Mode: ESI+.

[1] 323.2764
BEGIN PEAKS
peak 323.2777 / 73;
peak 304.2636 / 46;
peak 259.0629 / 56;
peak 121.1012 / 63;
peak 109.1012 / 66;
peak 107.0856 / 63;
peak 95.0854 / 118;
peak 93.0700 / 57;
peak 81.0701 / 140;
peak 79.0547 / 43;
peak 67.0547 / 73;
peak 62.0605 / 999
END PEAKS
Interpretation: Small ions: 121.1012 C9H13+, 109.1012 C8H13+, 107.0856 C8H11+, 95.0854 C7H11+, 93.0700 C7H9+, 81.0701 C6H9+, 67.0547 C5H7+, 62.0605 C2H8NO+. tR 393 s.

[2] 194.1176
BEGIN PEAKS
peak 194.1176 / 999 (C11H16NO2+ (precursor));
peak 148.9766 / 87;
peak 137.1327 / 71;
peak 135.0440 / 667 (C8H7O2+ (C3H9N lost));
peak 130.9671 / 80;
peak 129.9789 / 101;
peak 123.1168 / 82 (C9H15+ (C2HNO2 lost));
peak 112.9668 / 79;
peak 111.9684 / 213;
peak 109.1013 / 156 (C8H13+ (C3H3NO2 lost));
peak 95.0856 / 174 (C7H11+ (C4H5NO2 lost));
peak 81.0701 / 184 (C6H9+ (C5H7NO2 lost));
peak 71.9522 / 195;
peak 58.0657 / 175 (C3H8N+ (C8H8O2 lost))
END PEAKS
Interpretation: Likely formula C11H16NO2 ([M]+, ion C11H16NO2+). (p = 0.76). tR 403 s.
Structure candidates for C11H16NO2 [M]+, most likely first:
  (4-carboxyphenyl)methyl-trimethylazanium, C[N+](C)(C)Cc1ccc(C(=O)O)cc1 48%
  (3-carboxyphenyl)methyl-trimethylazanium, C[N+](C)(C)Cc1cccc(C(=O)O)c1 3%
  something else 49%

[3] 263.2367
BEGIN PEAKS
peak 263.2372 / 999 (C18H31O+ (precursor));
peak 245.2266 / 499 (C18H29+ (H2O lost));
peak 161.1325 / 175 (C12H17+ (C6H14O lost));
peak 149.1326 / 304 (C11H17+ (C7H14O lost));
peak 135.1167 / 261 (C10H15+ (C8H16O lost));
peak 133.1013 / 343 (C10H13+ (C8H18O lost));
peak 123.1168 / 314 (C9H15+ (C9H16O lost));
peak 121.1014 / 349 (C9H13+ (C9H18O lost));
peak 109.1010 / 347 (C8H13+ (C10H18O lost));
peak 107.0855 / 302 (C8H11+ (C10H20O lost));
peak 95.0856 / 687 (C7H11+ (C11H20O lost));
peak 93.0700 / 322 (C7H9+ (C11H22O lost));
peak 81.0701 / 607 (C6H9+ (C12H22O lost));
peak 67.0547 / 322 (C5H7+ (C13H24O lost))
END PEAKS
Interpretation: Ion formula C18H31O+; adduct and structure open. Likely class: Fatty Acyls. (p = 1.00). tR 398 s.

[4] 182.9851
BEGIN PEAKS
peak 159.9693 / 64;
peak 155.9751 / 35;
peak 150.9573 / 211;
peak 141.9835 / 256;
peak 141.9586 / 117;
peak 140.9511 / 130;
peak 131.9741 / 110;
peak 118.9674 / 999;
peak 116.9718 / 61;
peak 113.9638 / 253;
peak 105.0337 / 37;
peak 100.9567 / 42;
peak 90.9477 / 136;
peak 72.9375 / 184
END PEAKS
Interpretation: Likely inorganic or metal-containing ion. (p = 0.80). tR 398 s.

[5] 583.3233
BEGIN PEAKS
peak 516.9207 / 90;
peak 401.6894 / 82;
peak 341.3045 / 563 (C21H41O3+);
peak 243.0266 / 77 (C6H12O8P+);
peak 205.7688 / 68;
peak 155.0104 / 999 (C3H8O5P+);
peak 138.9967 / 68;
peak 98.9845 / 358 (H4O4P+);
peak 97.1019 / 63 (C7H13+);
peak 95.0858 / 137 (C7H11+);
peak 85.1013 / 79 (C6H13+);
peak 83.1022 / 69;
peak 71.0862 / 88 (C5H11+);
peak 55.0547 / 64 (C4H7+)
END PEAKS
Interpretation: Likely the lipid LPI 18:0 (C27H53O12P, [M+H-H2O]+). (p = 0.80). tR 403 s.

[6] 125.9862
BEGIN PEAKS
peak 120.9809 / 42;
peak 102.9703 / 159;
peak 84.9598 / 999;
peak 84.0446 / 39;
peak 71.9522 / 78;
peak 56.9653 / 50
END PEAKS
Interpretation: Probably not a sample metabolite as such: calcium adduct ion, CaC3H4NO2+. (p = 0.65). tR 398 s.

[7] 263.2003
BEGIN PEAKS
peak 263.2005 / 513 (C17H27O2+ (precursor));
peak 227.0230 / 170;
peak 225.0431 / 999;
peak 223.0634 / 505;
peak 149.1327 / 460 (C11H17+ (C6H10O2 lost));
peak 147.1169 / 186 (C11H15+ (C6H12O2 lost));
peak 135.1169 / 206 (C10H15+ (C7H12O2 lost));
peak 121.1011 / 218 (C9H13+ (C8H14O2 lost));
peak 109.1011 / 238 (C8H13+ (C9H14O2 lost));
peak 107.0856 / 289 (C8H11+ (C9H16O2 lost));
peak 95.0854 / 283 (C7H11+ (C10H16O2 lost));
peak 93.0699 / 227 (C7H9+ (C10H18O2 lost));
peak 81.0699 / 251 (C6H9+ (C11H18O2 lost));
peak 67.0546 / 127 (C5H7+ (C12H20O2 lost))
END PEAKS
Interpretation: Ion formula C17H27O2+; adduct and structure open. (p = 0.98). tR 406 s.

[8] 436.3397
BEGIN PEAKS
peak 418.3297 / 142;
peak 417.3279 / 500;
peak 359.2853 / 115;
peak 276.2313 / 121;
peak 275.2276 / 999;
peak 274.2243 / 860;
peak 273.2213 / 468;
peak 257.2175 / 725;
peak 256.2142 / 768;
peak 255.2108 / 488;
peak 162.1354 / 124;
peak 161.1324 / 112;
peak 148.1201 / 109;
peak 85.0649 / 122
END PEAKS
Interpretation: Small ions: 161.1324 C12H17+, 85.0649 C5H9O+. tR 411 s.

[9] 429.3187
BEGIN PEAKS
peak 429.3190 / 999 (C22H46NaO6+ (precursor));
peak 411.2782 / 21;
peak 255.2125 / 23;
peak 159.1175 / 26 (C12H15+);
peak 149.0962 / 187 (C10H13O+);
peak 145.1012 / 22 (C11H13+);
peak 115.0366 / 340 (C3H8NaO3+);
peak 95.0854 / 42 (C7H11+);
peak 81.0703 / 29 (C6H9+);
peak 69.9847 / 19;
peak 69.0701 / 26 (C5H9+)
END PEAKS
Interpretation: Likely formula C22H46O6 ([M+Na]+, ion C22H46NaO6+). (p = 0.72). tR 412 s.

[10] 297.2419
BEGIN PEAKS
peak 283.0303 / 999;
peak 281.0505 / 432;
peak 279.2316 / 570 (C18H31O2+ (H2O lost));
peak 266.9990 / 216;
peak 165.1277 / 235 (C11H17O+ (C7H16O2 lost));
peak 147.1167 / 608 (C11H15+ (C7H18O3 lost));
peak 121.1009 / 204 (C9H13+ (C9H20O3 lost));
peak 109.1012 / 186 (C8H13+ (C10H20O3 lost));
peak 99.0804 / 839 (C6H11O+ (C12H22O2 lost));
peak 95.0856 / 296 (C7H11+);
peak 91.0575 / 205;
peak 81.0701 / 430 (C6H9+);
peak 71.0858 / 911 (C5H11+);
peak 67.0547 / 239 (C5H7+)
END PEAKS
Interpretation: Ion formula C18H33O3+; adduct and structure open. Likely class: Fatty Acyls. (p = 1.00). tR 405 s.

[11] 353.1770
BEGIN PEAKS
peak 353.1771 / 310 (C20H22FN4O+ (precursor));
peak 336.1708 / 82;
peak 335.1665 / 999 (C20H20FN4+ (H2O lost));
peak 333.1497 / 161;
peak 331.1348 / 80;
peak 95.0854 / 31
END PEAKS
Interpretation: Ion formula C20H22FN4O+; adduct and structure open. A better scan would help confirm this. (p = 0.91). tR 394 s.

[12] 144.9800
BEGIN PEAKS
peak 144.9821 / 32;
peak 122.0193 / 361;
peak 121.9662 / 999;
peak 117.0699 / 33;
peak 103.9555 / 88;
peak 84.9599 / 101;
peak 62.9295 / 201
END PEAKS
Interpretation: Likely inorganic or metal-containing ion. (p = 0.80). tR 400 s.

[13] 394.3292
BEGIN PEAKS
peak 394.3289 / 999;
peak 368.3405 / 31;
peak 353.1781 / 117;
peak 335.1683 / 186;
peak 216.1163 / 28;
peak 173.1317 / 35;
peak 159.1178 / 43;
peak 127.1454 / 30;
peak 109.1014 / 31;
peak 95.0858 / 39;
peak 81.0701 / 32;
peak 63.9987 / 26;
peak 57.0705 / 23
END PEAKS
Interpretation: Small ions: 173.1317 C13H17+, 109.1014 C8H13+, 95.0858 C7H11+, 81.0701 C6H9+, 57.0705 C4H9+. tR 399 s.

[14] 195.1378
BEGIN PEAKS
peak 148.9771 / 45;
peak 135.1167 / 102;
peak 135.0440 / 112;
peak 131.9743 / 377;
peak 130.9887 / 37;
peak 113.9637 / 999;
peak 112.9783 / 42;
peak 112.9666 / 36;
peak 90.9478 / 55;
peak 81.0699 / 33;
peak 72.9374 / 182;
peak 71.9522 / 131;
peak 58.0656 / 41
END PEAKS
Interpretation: Likely formula C12H18O2 ([M+H]+, ion C12H19O2+). Much of the strong signal is not assigned to this ion. tR 406 s.

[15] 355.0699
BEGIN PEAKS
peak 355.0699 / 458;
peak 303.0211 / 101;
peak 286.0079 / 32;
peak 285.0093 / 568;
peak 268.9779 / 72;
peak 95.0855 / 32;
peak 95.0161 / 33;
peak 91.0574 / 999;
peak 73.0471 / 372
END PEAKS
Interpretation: Likely siloxane background ion. (p = 0.95). tR 407 s.

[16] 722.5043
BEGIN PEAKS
peak 291.2318 / 208 (C19H31O2+);
peak 247.2057 / 158 (C17H27O+);
peak 177.1120 / 130 (C8H17O4+);
peak 165.0909 / 35;
peak 147.0804 / 91 (C10H11O+);
peak 133.0860 / 519 (C6H13O3+);
peak 121.0650 / 145 (C8H9O+);
peak 89.0598 / 999 (C4H9O2+);
peak 87.0442 / 229 (C4H7O2+);
peak 85.1013 / 162 (C6H13+);
peak 71.0859 / 346 (C5H11+);
peak 57.0704 / 144 (C4H9+)
END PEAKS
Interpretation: Tentatively CCCCCCCCCc1ccc(OCCOCCOCCOCCOCCOCCOCCOCCOCCOCCOCCO)cc1 or a related isomer (C37H68O12, [M+NH4]+). Likely class: Phenol ethers. (p = 0.53). tR 410 s.
Structure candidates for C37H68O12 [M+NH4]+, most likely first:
  CCCCCCCCCc1ccc(OCCOCCOCCOCCOCCOCCOCCOCCOCCOCCOCCO)cc1 37%
  CCCCCCC(C)(C)c1ccc(OCCOCCOCCOCCOCCOCCOCCOCCOCCOCCOCCO)cc1 11%
  CCC(C)CCC(CC)c1ccc(OCCOCCOCCOCCOCCOCCOCCOCCOCCOCCOCCO)cc1 6%
  something else 46%

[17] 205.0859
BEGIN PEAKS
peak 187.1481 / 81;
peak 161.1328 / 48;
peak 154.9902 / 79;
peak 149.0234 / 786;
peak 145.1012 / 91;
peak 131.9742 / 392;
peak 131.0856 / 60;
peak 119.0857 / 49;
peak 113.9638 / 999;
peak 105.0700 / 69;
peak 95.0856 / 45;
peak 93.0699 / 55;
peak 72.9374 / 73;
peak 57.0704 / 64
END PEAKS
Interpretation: Ion formula C12H13O3+; adduct and structure open. Much of the strong signal is not assigned to this ion. tR 407 s.

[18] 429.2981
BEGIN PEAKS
peak 429.2976 / 999 (C27H41O4+ (precursor));
peak 369.7632 / 11;
peak 287.1999 / 12 (C19H27O2+ (C8H14O2 lost));
peak 285.1844 / 200 (C19H25O2+ (C8H16O2 lost));
peak 267.1744 / 18 (C19H23O+ (C8H18O3 lost));
peak 241.1957 / 11 (C18H25+ (C9H16O4 lost));
peak 149.0959 / 51 (C10H13O+);
peak 133.1012 / 90 (C10H13+);
peak 119.0848 / 17 (C9H11+);
peak 109.1010 / 14 (C8H13+);
peak 107.0852 / 15 (C8H11+);
peak 95.0857 / 11 (C7H11+);
peak 81.0701 / 21 (C6H9+);
peak 69.0701 / 48 (C5H9+)
END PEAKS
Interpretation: Likely formula C27H40O4 ([M+H]+, ion C27H41O4+). A better scan would help confirm this. (p = 0.82). tR 404 s.

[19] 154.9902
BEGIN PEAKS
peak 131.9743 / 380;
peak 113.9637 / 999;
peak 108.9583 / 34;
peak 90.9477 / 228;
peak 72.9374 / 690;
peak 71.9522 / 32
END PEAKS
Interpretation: Likely inorganic or metal-containing ion. (p = 0.80). tR 404 s.

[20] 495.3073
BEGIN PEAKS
peak 495.3110 / 39 (C24H48O8P+ (precursor));
peak 455.3133 / 388;
peak 229.0477 / 107 (C6H14O7P+);
peak 173.0210 / 209 (C3H10O6P+);
peak 155.0104 / 999 (C3H8O5P+);
peak 121.1021 / 31;
peak 109.1014 / 49 (C8H13+);
peak 98.9841 / 595 (H4O4P+);
peak 97.1014 / 44 (C7H13+);
peak 95.0859 / 125 (C7H11+);
peak 83.0860 / 34;
peak 81.0703 / 110 (C6H9+);
peak 69.0704 / 33;
peak 67.0548 / 96 (C5H7+)
END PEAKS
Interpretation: Likely formula C24H47O8P ([M+H]+, ion C24H48O8P+). Likely class: Glycerophospholipids. (p = 0.98). tR 412 s.

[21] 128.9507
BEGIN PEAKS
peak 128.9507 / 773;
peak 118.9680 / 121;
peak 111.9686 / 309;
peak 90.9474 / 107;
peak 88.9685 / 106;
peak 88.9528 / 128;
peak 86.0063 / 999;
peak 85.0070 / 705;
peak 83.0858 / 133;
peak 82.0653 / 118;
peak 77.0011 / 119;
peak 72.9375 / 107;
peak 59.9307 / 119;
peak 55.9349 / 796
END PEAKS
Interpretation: Likely inorganic or metal-containing ion. (p = 0.80). tR 410 s.

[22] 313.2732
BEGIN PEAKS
peak 313.2752 / 999 (C19H37O3+ (precursor));
peak 266.9110 / 158;
peak 248.9005 / 257;
peak 109.1014 / 144 (C8H13+);
peak 97.1010 / 74 (C7H13+);
peak 95.0857 / 444 (C7H11+);
peak 85.1012 / 299 (C6H13+);
peak 83.0859 / 136 (C6H11+);
peak 81.0700 / 384 (C6H9+);
peak 71.0859 / 626 (C5H11+);
peak 69.0702 / 70 (C5H9+);
peak 67.0546 / 256 (C5H7+);
peak 57.0704 / 824 (C4H9+);
peak 57.0339 / 151 (C3H5O+)
END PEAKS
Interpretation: Tentatively the lipid MG 16:0 (C19H38O4, [M+H-H2O]+). (p = 0.68). tR 404 s.

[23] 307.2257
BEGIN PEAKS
peak 307.2253 / 999 (C19H31O3+ (precursor));
peak 275.2005 / 135 (C18H27O2+ (CH4O lost));
peak 265.2717 / 109;
peak 264.2678 / 439;
peak 231.7611 / 69;
peak 151.1121 / 256 (C10H15O+ (C9H16O2 lost));
peak 137.0956 / 69 (C9H13O+ (C10H18O2 lost));
peak 109.1011 / 67 (C8H13+ (C11H18O3 lost));
peak 107.0856 / 98 (C8H11+);
peak 95.0854 / 223 (C7H11+);
peak 95.0493 / 75 (C6H7O+);
peak 81.0701 / 130 (C6H9+);
peak 69.0700 / 68 (C5H9+);
peak 67.0546 / 112 (C5H7+)
END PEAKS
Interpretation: Best ion formula, uncertain: C19H31O3+. (p = 0.79). tR 409 s.
Structure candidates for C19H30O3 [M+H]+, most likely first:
  Oxandrolone, CC12COC(=O)CC1CCC1C2CCC2(C)C1CCC2(C)O 11%
  CC1(O)CCCC2(C)C1CCC13CC(CCC12)C(C(=O)O)C3 8%
  something else 81%

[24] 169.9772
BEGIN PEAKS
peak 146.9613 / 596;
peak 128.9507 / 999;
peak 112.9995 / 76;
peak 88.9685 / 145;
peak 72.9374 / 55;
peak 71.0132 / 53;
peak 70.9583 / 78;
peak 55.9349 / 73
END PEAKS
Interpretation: Likely inorganic or metal-containing ion. (p = 0.80). tR 410 s.

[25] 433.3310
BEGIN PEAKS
peak 433.3324 / 131 (C27H45O4+ (precursor));
peak 415.3205 / 285 (C27H43O3+ (H2O lost));
peak 357.2790 / 74 (C24H37O2+ (C3H8O2 lost));
peak 274.2243 / 82;
peak 273.2211 / 999 (C19H29O+ (C8H16O3 lost));
peak 256.2138 / 49;
peak 255.2106 / 617 (C19H27+ (C8H18O4 lost));
peak 173.1327 / 60 (C13H17+);
peak 161.1325 / 84 (C12H17+);
peak 159.1168 / 65 (C12H15+);
peak 147.1170 / 122 (C11H15+);
peak 145.1010 / 50 (C11H13+);
peak 113.0597 / 66 (C6H9O2+);
peak 85.0650 / 72 (C5H9O+)
END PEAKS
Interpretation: Tentatively Barbourgenin, CC1C2C(CC3C4CCC5CC(O)CCC5(C)C4CCC32C)OC12CCC(CO)CO2 or a related isomer (C27H44O4, [M+H]+). (p = 0.50). tR 408 s.

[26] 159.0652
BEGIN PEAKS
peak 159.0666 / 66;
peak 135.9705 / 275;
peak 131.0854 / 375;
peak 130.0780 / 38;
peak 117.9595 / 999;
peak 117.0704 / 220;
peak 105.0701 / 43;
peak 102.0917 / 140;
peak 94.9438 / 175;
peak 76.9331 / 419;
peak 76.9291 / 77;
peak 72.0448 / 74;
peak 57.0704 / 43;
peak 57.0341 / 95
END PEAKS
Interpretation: Likely inorganic or metal-containing ion. (p = 0.80). tR 399 s.

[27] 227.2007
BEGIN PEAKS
peak 227.2002 / 999 (C14H27O2+ (precursor));
peak 152.0239 / 47;
peak 97.1013 / 80 (C7H13+ (C7H14O2 lost));
peak 91.0544 / 55 (C7H7+ (C7H20O2 lost));
peak 91.0168 / 39;
peak 90.9773 / 50;
peak 81.0698 / 47 (C6H9+ (C8H18O2 lost));
peak 57.0704 / 74 (C4H9+ (C10H18O2 lost))
END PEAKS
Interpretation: Best ion formula, uncertain: C14H27O2+. (p = 0.82). tR 409 s.
Structure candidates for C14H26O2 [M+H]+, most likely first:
  5E-Dodecenyl acetate, CCCCCCC=CCCCCOC(C)=O 17%
  2-(2,6-dimethylhept-6-enyl)-4-methyl-1,3-dioxane, C=C(C)CCCC(C)CC1OCCC(C)O1 12%
  7E-Dodecenyl acetate, CCCCC=CCCCCCCOC(C)=O 10%
  something else 61%

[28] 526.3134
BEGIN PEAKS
peak 421.2701 / 95 (C21H42O6P+ (C3H7NO3 lost));
peak 354.3005 / 50 (C21H40NO3+ (C3H9O6P lost));
peak 341.3053 / 999 (C21H41O3+ (C3H8NO6P lost));
peak 173.0216 / 48 (C3H10O6P+);
peak 155.0102 / 469 (C3H8O5P+);
peak 109.1013 / 48 (C8H13+);
peak 106.0501 / 315 (C3H8NO3+);
peak 98.9841 / 127 (H4O4P+);
peak 95.0856 / 103 (C7H11+);
peak 88.0394 / 585 (C3H6NO2+);
peak 85.1013 / 110 (C6H13+);
peak 71.0859 / 173 (C5H11+);
peak 60.0447 / 113 (C2H6NO+);
peak 57.0703 / 142 (C4H9+)
END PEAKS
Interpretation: Tentatively the lipid LPS 18:0 (C24H48NO9P, [M+H]+). (p = 0.69). tR 406 s.

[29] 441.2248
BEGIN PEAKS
peak 441.2252 / 999 (C24H34NaO6+ (precursor));
peak 177.1638 / 20 (C13H21+);
peak 165.0909 / 82 (C10H13O2+);
peak 149.1329 / 23 (C11H17+);
peak 133.1018 / 37 (C10H13+);
peak 123.1167 / 20 (C9H15+);
peak 119.0856 / 24 (C9H11+);
peak 115.0366 / 152 (C3H8NaO3+);
peak 109.1011 / 82 (C8H13+);
peak 107.0857 / 48 (C8H11+);
peak 95.0856 / 86 (C7H11+);
peak 93.0700 / 21 (C7H9+);
peak 81.0701 / 80 (C6H9+);
peak 69.0702 / 54 (C5H9+)
END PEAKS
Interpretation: Best ion formula, uncertain: C24H34NaO6+. (p = 0.53). tR 401 s.

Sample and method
Organism: Mus musculus
MS platform: Q Exactive
Study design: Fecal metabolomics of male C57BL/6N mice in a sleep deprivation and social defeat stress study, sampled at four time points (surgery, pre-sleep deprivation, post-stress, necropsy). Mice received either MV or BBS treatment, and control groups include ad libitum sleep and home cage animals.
Latitude and longitude as deposited: 42.06 N, 87.67 W
Strain: C57BL/6N
Treatment: BBS (control)
Method: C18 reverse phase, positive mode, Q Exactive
Material: stool
Sleep: ad libitum
Time: pre sleep deprivation
Extract: methanol-water (1:1)
Title: ONR Primary - Stool
Keywords: sleep, GNPS, ONR, Stool, Metabolomics
